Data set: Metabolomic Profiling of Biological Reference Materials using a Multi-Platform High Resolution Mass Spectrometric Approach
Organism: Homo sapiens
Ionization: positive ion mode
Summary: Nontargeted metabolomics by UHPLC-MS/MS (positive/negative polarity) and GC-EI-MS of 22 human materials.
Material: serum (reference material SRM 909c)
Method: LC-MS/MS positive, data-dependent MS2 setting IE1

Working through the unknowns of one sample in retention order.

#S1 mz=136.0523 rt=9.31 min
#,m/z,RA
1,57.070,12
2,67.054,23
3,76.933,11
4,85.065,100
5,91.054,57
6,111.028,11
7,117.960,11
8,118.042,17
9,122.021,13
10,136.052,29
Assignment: Precursor loses H2O to 118.042. Small ions: 91.054 C7H7+, 85.065 C5H9O+, 67.054 C5H7+, 57.070 C4H9+. Possible markers: 91.054 (benzyl or tropylium). Formula: undetermined. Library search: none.

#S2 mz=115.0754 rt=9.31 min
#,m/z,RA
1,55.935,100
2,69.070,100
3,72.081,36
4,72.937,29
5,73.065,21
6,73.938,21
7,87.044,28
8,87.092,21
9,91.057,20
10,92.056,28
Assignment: C6H11O2+; most likely C6H10O2 as [M+H]+. No structure assigned. Some main peaks are unassigned, so the spectrum may be mixed.

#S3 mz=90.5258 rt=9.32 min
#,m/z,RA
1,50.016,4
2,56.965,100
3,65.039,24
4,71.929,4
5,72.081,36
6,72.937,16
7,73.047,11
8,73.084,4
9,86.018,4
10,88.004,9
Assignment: Formula: undetermined. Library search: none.

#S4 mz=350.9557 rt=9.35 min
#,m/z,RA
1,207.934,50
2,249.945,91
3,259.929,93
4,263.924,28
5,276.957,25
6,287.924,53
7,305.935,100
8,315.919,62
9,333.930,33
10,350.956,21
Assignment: Reads as inorganic or metal-containing ion.

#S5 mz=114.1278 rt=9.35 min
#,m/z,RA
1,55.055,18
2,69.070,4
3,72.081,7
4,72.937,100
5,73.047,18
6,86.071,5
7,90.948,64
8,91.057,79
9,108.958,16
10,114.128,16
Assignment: Ion formula C7H16N+; adduct and structure open. Some main peaks are unassigned, so the spectrum may be mixed.

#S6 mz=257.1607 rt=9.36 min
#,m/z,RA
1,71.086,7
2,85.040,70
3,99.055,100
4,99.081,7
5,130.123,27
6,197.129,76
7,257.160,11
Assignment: Formula candidates: C11H21N4O3+ (score 0.82, explains 100%). The first would be C11H20N4O3 as [M+H]+. If C11H21N4O3+: assigned ions: 197.129 C10H17N2O2+, 130.123 C7H16NO+, 99.081 C6H11O+, 99.055 C4H7N2O+, 85.040 C3H5N2O+, 71.086 C5H11+. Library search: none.

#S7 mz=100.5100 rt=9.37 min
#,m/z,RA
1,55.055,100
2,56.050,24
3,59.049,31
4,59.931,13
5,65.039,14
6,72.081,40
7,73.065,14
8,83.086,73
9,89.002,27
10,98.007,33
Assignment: Formula: undetermined. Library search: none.

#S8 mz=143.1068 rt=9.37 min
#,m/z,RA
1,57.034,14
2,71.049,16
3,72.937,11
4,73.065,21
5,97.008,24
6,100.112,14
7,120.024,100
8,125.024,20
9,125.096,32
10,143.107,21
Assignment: Best ion formula, uncertain: C8H15O2+. The call may need more than this one scan.
